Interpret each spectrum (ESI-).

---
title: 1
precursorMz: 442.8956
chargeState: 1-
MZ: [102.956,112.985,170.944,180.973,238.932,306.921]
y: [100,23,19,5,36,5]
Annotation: Reads as inorganic or metal-containing ion. Confidence 0.80. tR 0.9 min. Energy setting: 25.

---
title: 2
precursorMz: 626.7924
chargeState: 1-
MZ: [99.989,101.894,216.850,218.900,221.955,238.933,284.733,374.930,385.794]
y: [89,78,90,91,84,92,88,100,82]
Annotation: Reads as inorganic or metal-containing ion. Confidence 0.65. tR 1.0 min. Energy setting: 25.

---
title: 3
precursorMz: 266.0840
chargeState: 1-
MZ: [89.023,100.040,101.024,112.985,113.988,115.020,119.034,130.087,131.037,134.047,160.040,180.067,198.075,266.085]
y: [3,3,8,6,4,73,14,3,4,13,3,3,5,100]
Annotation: Candidate ion formulas, none certain: C13H13FNO4- (score 0.10, explains 27%). tR 0.9 min. Energy setting: 25.

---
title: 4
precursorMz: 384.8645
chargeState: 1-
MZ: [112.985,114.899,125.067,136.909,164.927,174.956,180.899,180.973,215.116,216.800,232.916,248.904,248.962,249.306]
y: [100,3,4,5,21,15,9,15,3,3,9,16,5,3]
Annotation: Reads as inorganic or metal-containing ion. Confidence 0.80. The spectrum may be mixed. tR 1.2 min. Energy setting: 25.

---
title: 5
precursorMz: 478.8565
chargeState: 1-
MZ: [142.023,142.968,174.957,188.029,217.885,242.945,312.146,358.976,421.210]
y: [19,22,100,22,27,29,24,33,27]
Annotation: Reads as inorganic or metal-containing ion. Confidence 0.65. tR 1.1 min. Energy setting: 25.

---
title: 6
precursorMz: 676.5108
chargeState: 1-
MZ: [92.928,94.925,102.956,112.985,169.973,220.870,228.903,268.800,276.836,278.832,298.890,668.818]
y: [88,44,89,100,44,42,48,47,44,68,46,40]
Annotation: Reads as inorganic or metal-containing ion. Confidence 0.65. tR 0.8 min. Energy setting: 25.

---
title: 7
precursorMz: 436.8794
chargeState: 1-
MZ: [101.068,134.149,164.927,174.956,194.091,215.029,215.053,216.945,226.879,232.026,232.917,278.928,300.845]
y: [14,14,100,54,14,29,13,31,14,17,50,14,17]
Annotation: Reads as inorganic or metal-containing ion. Confidence 0.80. tR 1.3 min. Energy setting: 25.

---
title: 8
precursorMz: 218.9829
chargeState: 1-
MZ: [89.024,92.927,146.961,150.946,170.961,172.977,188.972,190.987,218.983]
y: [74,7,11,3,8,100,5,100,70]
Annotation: Reads as inorganic or metal-containing ion. Confidence 0.80. tR 1.1 min. Energy setting: 25.

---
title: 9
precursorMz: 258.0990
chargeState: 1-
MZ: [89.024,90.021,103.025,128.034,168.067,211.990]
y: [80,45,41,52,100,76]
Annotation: Ion formula C11H16NO6-; adduct and structure open. A better scan would help confirm this. tR 1.0 min. Energy setting: 25.

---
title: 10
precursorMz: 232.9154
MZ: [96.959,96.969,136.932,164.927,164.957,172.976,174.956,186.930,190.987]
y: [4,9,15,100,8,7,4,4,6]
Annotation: Reads as inorganic or metal-containing ion. Confidence 0.80. tR 1.3 min. Energy setting: 25.

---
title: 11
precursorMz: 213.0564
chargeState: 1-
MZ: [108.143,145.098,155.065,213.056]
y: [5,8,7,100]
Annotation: Ion formula probably C13H9O3-. tR 1.2 min. Energy setting: 25.

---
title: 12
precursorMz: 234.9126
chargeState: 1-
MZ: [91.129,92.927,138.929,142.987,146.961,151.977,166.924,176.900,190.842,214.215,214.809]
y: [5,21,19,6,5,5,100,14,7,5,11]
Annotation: Reads as inorganic or metal-containing ion. Confidence 0.80. tR 1.2 min. Energy setting: 25.

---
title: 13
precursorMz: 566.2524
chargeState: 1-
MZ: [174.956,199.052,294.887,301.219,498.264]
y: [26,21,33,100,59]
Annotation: Tentatively the lipid LPE 20:5 (C25H42NO7P, [M-H+HCOONa]-). Another ion of the same compound would help confirm this. Confidence 0.59. tR 1.4 min. Energy setting: 25.
Annotated peaks: 498.264 C25H41NO7P- (loss of CHNaO2) | 301.219 C20H29O2-

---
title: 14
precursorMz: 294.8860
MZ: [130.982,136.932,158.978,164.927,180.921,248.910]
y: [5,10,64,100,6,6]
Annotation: Reads as inorganic or metal-containing ion. Confidence 0.80. tR 1.5 min. Energy setting: 25.

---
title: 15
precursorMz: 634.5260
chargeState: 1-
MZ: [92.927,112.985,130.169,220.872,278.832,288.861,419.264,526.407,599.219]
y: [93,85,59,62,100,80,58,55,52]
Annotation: Reads as inorganic or metal-containing ion. Confidence 0.65. tR 0.9 min. Energy setting: 25.

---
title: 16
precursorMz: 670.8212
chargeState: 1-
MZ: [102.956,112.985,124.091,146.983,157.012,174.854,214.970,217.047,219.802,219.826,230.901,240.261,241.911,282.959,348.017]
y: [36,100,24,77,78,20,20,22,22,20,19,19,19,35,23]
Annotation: Reads as inorganic or metal-containing ion. Confidence 0.65. tR 1.0 min. Energy setting: 25.

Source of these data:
Sample origin: Homo sapiens
Acquired on: ABI Sciex 6600 TripleTOF
Genotype: wild type
Material: Cultured cells
Strain: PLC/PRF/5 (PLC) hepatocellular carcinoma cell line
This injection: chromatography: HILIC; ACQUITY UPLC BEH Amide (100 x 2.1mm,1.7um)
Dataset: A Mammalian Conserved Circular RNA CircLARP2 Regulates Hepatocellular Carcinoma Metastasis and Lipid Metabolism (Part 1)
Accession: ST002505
